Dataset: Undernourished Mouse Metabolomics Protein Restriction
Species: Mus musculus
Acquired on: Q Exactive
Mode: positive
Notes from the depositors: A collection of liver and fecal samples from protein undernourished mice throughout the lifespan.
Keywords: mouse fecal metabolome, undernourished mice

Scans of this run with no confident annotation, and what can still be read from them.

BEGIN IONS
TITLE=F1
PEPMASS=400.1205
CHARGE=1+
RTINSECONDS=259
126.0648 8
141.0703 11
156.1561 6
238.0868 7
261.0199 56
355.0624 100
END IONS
Ion formula probably C21H22NO5S+.
Peak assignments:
- 355.0624 = C19H15O5S+
- 141.0703 = C11H9+

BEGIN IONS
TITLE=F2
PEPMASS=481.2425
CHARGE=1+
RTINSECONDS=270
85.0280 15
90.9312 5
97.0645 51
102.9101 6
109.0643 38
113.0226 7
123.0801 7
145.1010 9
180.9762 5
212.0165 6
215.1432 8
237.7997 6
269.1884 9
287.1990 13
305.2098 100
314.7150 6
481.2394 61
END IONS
Losses from the precursor: C6H8O6 to 305.2098. Low-mass fragments fit 145.1010 C11H13+, 123.0801 C8H11O+, 109.0643 C7H9O+, 97.0645 C6H9O+, 85.0280 C4H5O2+. Formula: undetermined. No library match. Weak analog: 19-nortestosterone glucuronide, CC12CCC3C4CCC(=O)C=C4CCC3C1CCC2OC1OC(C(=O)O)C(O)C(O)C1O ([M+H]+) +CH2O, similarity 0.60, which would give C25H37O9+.

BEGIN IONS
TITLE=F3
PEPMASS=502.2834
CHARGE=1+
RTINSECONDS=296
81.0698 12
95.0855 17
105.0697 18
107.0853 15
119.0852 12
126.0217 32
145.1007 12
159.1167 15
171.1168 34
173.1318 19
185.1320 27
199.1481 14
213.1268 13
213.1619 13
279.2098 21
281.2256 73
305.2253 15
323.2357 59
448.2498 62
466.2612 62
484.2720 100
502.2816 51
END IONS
[M+H]+ of C25H43NO7S; probably CC(CC(=O)NCCS(=O)(=O)O)C1CCC2C3C(O)CC4CC(O)CCC4(C)C3CC(O)C12C or a near isomer. Class: Steroids and steroid derivatives.
Ranked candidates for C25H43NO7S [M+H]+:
- CC(CC(=O)NCCS(=O)(=O)O)C1CCC2C3C(O)CC4CC(O)CCC4(C)C3CC(O)C12C, p=0.18
- CC12CCC(O)CC1CC(O)C1C2CC(O)C2(C)C(CCCC(=O)NCCS(=O)(=O)O)CCC12, p=0.05
- not listed, p=0.77
Peak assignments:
- 502.2816 = precursor
- 484.2720 = C25H42NO6S+
- 466.2612 = C25H40NO5S+
- 448.2498 = C25H38NO4S+
- 323.2357 = C23H31O+
- 305.2253 = C23H29+
- 213.1268 = C15H17O+
- 199.1481 = C15H19+
- 185.1320 = C14H17+
- 173.1318 = C13H17+
- 171.1168 = C13H15+
- 159.1167 = C12H15+
- 145.1007 = C11H13+
- 126.0217 = C2H8NO3S+
- 119.0852 = C9H11+
- 107.0853 = C8H11+
- 105.0697 = C8H9+
- 95.0855 = C7H11+
- 81.0698 = C6H9+

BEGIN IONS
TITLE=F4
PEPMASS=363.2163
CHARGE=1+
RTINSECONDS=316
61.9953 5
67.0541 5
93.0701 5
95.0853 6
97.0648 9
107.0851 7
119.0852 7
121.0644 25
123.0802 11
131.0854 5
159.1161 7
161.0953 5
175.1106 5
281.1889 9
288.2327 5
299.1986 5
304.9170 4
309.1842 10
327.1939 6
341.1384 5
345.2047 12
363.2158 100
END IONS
[M+H]+ of C21H30O5; probably Hydrocortisone, CC12CCC(=O)C=C1CCC1C2C(O)CC2(C)C1CCC2(O)C(=O)CO or a near isomer. Class: Steroids and steroid derivatives.
Ranked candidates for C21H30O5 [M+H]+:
- Hydrocortisone, CC12CCC(=O)C=C1CCC1C2C(O)CC2(C)C1CCC2(O)C(=O)CO, p=0.41
- 18-hydroxycorticosterone, CC12CCC(=O)C=C1CCC1C2C(O)CC2(CO)C(C(=O)CO)CCC12, p=0.18
- CC12CCC(=O)C=C1CCC(C1CCC(O)(C(=O)CO)C1(C)C)C2C=O, p=0.10
- CC12CCC(=O)C=C1CCC1C2C(O)CC2(C)C(C(O)C(=O)O)CCC12, p=0.09
- CC1CC2C3CCC4=CC(=O)CCC4(C)C3C(O)CC2(C)C1(O)C(=O)O, p=0.04
- not listed, p=0.18
Peak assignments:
- 363.2158 = precursor
- 345.2047 = C21H29O4+
- 309.1842 = C21H25O2+
- 281.1889 = C20H25O+
- 175.1106 = C12H15O+
- 161.0953 = C11H13O+
- 159.1161 = C12H15+
- 131.0854 = C10H11+
- 123.0802 = C8H11O+
- 121.0644 = C8H9O+
- 119.0852 = C9H11+
- 107.0851 = C8H11+
- 97.0648 = C6H9O+
- 95.0853 = C7H11+
- 93.0701 = C7H9+
- 67.0541 = C5H7+

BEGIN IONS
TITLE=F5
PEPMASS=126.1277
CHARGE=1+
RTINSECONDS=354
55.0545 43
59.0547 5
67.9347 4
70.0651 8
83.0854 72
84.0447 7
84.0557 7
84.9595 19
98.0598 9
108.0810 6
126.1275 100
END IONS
Ion formula probably C8H16N+. The call may need more than this one scan.
Peak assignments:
- 126.1275 = precursor
- 83.0854 = C6H11+
- 70.0651 = C4H8N+
- 55.0545 = C4H7+

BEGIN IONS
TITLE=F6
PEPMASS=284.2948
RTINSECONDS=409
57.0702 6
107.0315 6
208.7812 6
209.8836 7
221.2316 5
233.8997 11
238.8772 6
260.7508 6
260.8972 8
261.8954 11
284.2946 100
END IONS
The ion is C18H38NO+.

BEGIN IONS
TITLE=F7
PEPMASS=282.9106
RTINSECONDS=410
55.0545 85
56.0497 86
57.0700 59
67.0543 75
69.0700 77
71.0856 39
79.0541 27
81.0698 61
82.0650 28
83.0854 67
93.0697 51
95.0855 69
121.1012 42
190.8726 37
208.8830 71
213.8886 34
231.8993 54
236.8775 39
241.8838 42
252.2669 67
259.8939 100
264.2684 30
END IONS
Likely inorganic or metal-containing ion. A better scan would help confirm this.

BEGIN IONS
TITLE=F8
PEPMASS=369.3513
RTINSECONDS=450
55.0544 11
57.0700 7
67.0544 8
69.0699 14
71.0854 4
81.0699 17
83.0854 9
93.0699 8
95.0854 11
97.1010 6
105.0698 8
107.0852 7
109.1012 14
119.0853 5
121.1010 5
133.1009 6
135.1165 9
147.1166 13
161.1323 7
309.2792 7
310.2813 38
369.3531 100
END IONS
The ion is C27H45+. Class: Steroids and steroid derivatives.
Ranked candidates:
- Cholesterol, CC(C)CCCC(C)C1CCC2C3CC=C4CC(O)CCC4(C)C3CCC12C as [M+H-H2O]+, p=0.17
- 5alpha-Hydroxycholesterol, CC(C)CCCC(C)C1CCC2C3CCC4(O)CC(O)CCC4(C)C3CCC12C as [M+H-2H2O]+, p=0.05
- 5-beta-cholestan-3-beta,6-beta-diol, CC(C)CCCC(C)C1CCC2C3CC(O)C4CC(O)CCC4(C)C3CCC12C as [M+H-2H2O]+, p=0.05
- 5beta-cholestane-3alpha,7alpha-diol, CC(C)CCCC(C)C1CCC2C3C(O)CC4CC(O)CCC4(C)C3CCC12C as [M+H-2H2O]+, p=0.04
- not listed, p=0.69
Peak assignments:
- 369.3531 = precursor
- 161.1323 = C12H17+
- 147.1166 = C11H15+
- 135.1165 = C10H15+
- 133.1009 = C10H13+
- 121.1010 = C9H13+
- 119.0853 = C9H11+
- 109.1012 = C8H13+
- 107.0852 = C8H11+
- 105.0698 = C8H9+
- 97.1010 = C7H13+
- 95.0854 = C7H11+
- 93.0699 = C7H9+
- 83.0854 = C6H11+
- 81.0699 = C6H9+
- 71.0854 = C5H11+
- 69.0699 = C5H9+
- 67.0544 = C5H7+
- 57.0700 = C4H9+
- 55.0544 = C4H7+
